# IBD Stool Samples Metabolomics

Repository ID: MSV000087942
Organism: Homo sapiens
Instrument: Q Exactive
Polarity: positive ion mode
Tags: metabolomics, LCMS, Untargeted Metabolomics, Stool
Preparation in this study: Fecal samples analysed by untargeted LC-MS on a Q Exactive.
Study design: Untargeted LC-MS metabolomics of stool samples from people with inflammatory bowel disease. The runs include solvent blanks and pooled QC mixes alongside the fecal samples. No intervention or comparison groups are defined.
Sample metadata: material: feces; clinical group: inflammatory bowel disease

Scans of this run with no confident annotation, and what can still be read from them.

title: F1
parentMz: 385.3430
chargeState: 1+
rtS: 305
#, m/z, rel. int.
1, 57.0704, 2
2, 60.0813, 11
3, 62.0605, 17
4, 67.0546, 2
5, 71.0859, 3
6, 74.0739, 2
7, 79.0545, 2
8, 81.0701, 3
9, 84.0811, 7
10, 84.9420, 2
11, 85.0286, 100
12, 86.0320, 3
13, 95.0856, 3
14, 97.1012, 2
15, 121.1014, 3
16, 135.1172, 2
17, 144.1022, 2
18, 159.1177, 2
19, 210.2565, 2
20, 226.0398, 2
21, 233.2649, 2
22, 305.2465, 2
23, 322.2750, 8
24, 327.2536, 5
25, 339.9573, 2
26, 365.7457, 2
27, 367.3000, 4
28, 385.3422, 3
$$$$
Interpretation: Tentative composition C22H45N2O3+. (p = 0.53).
Peak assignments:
m/z 385.3422 C22H45N2O3+ (precursor)
m/z 322.2750 C20H36NO2+ loss of C2H9NO
m/z 85.0286 C4H5O2+
m/z 84.0811 C5H10N+
m/z 62.0605 C2H8NO+
m/z 60.0813 C3H10N+

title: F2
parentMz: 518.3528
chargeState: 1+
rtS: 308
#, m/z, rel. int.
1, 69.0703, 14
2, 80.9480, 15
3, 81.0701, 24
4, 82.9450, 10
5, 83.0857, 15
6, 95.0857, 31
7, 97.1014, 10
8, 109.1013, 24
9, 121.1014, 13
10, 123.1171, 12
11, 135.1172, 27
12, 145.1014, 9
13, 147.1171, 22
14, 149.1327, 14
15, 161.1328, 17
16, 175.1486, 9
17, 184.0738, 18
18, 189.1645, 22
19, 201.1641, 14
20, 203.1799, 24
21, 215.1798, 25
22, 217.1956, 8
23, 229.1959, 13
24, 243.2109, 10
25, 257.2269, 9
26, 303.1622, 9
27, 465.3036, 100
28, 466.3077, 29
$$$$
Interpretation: Tentative composition C27H52NO6S+. Class: Steroids and steroid derivatives. (p = 0.69).
Structure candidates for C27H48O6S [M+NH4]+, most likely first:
CC(CCCC(C)C1CCC2C3C(O)CC4CC(O)CCC4(C)C3CCC12C)COS(=O)(=O)O (in silico) 0.11
none of these 0.89
Peak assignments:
m/z 465.3036 C27H45O4S+ loss of 2 H2O + NH3
m/z 303.1622 C15H27O4S+
m/z 257.2269 C19H29+
m/z 243.2109 C18H27+
m/z 229.1959 C17H25+
m/z 217.1956 C16H25+
m/z 215.1798 C16H23+
m/z 203.1799 C15H23+
m/z 201.1641 C15H21+
m/z 189.1645 C14H21+
m/z 184.0738 C9H12O4+•
m/z 175.1486 C13H19+
m/z 161.1328 C12H17+
m/z 149.1327 C11H17+
m/z 147.1171 C11H15+
m/z 145.1014 C11H13+
m/z 135.1172 C10H15+
m/z 123.1171 C9H15+
m/z 121.1014 C9H13+
m/z 109.1013 C8H13+
m/z 97.1014 C7H13+
m/z 95.0857 C7H11+
m/z 83.0857 C6H11+
m/z 81.0701 C6H9+
m/z 69.0703 C5H9+

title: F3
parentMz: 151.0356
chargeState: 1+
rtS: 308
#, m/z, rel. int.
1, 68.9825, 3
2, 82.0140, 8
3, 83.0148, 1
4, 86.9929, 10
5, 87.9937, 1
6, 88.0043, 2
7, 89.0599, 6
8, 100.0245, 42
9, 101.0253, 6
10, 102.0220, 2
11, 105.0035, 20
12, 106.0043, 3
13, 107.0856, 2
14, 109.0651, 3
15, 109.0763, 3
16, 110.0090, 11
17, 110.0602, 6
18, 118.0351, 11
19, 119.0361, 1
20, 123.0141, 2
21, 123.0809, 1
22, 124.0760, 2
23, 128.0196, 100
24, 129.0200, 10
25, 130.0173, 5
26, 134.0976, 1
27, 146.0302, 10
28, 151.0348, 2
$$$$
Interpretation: Reads as magnesium adduct ion (MgC5H7N2O2+). (p = 0.79)

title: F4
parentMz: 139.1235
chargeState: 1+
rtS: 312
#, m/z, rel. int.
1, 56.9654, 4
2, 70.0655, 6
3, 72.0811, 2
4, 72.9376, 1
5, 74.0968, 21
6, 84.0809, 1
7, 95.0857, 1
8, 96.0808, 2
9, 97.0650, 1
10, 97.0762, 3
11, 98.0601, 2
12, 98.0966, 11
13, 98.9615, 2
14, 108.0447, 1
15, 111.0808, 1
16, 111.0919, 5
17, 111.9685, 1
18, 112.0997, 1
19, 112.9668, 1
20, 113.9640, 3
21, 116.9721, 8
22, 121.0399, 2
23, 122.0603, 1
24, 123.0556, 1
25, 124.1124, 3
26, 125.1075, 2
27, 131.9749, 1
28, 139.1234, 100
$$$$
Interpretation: Tentative composition C8H15N2+. This spectrum alone may not be enough to confirm it. (p = 0.73).
Peak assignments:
m/z 139.1234 C8H15N2+ (precursor)
m/z 125.1075 C7H13N2+ loss of CH2
m/z 111.0919 C6H11N2+ loss of C2H4
m/z 98.0966 C6H12N+ loss of C2H3N
m/z 97.0762 C5H9N2+ loss of C3H6
m/z 96.0808 C6H10N+ loss of C2H5N
m/z 95.0857 C7H11+ loss of CH4N2
m/z 84.0809 C5H10N+ loss of C3H5N
m/z 74.0968 C4H12N+ loss of C4H3N
m/z 72.0811 C4H10N+ loss of C4H5N
m/z 70.0655 C4H8N+ loss of C4H7N

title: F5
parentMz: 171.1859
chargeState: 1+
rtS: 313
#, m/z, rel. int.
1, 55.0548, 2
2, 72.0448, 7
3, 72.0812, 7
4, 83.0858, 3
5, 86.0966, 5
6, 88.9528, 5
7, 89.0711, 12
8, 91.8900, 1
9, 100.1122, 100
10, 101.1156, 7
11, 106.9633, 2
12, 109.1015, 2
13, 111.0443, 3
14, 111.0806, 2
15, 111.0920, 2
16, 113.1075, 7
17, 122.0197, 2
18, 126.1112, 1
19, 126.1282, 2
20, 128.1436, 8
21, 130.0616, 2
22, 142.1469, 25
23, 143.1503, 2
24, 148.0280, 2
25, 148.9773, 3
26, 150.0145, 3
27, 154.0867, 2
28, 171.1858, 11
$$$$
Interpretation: C10H23N2+; most likely C10H22N2 as [M+H]+. No structure assigned. (p = 0.88).
Structure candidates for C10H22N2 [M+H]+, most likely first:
N,N,N',N'-tetraethylethene-1,2-diamine, CCN(C=CN(CC)CC)CC 0.17
none of these 0.83
Peak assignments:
m/z 171.1858 C10H23N2+ (precursor)
m/z 128.1436 C8H18N+ loss of C2H5N
m/z 113.1075 C6H13N2+ loss of C4H10
m/z 100.1122 C6H14N+ loss of C4H9N
m/z 86.0966 C5H12N+ loss of C5H11N
m/z 72.0812 C4H10N+ loss of C6H13N

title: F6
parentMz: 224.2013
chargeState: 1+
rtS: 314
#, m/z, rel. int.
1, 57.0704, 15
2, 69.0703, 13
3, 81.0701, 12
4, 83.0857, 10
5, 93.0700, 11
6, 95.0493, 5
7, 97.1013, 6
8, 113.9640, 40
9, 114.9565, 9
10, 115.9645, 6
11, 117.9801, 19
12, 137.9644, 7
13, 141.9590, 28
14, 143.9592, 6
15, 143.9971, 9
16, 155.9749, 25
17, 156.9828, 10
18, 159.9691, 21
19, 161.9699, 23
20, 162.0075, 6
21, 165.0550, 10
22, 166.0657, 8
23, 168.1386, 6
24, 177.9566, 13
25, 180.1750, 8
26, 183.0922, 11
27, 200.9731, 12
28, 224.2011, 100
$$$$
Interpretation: Ion formula C14H26NO+; adduct and structure open. Some main peaks are unassigned, so the spectrum may be mixed.

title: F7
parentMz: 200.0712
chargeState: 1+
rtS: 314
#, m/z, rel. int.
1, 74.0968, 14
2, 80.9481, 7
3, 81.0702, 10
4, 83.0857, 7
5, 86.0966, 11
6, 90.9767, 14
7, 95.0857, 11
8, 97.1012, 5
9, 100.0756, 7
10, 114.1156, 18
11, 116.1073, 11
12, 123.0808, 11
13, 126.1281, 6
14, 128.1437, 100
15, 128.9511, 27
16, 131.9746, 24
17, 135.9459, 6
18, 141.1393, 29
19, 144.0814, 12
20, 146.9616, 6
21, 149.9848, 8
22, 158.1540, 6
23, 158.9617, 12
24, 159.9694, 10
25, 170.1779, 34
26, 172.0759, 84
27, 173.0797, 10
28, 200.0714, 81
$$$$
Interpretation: Tentative composition C12H10NO2+. This spectrum alone may not be enough to confirm it. Some main peaks are unassigned, so the spectrum may be mixed.

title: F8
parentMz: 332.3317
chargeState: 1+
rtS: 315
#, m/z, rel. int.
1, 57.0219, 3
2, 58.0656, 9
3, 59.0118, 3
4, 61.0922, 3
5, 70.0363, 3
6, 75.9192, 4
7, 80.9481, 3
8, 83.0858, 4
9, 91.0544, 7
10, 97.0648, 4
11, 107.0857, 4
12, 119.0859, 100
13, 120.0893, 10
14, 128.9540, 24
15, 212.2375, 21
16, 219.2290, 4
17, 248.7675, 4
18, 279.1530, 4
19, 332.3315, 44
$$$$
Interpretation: Tentative composition C23H42N+. A better scan would help confirm this. (p = 0.89).
Peak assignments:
m/z 332.3315 C23H42N+ (precursor)
m/z 212.2375 C14H30N+
m/z 119.0859 C9H11+
m/z 107.0857 C8H11+
m/z 91.0544 C7H7+
m/z 58.0656 C3H8N+
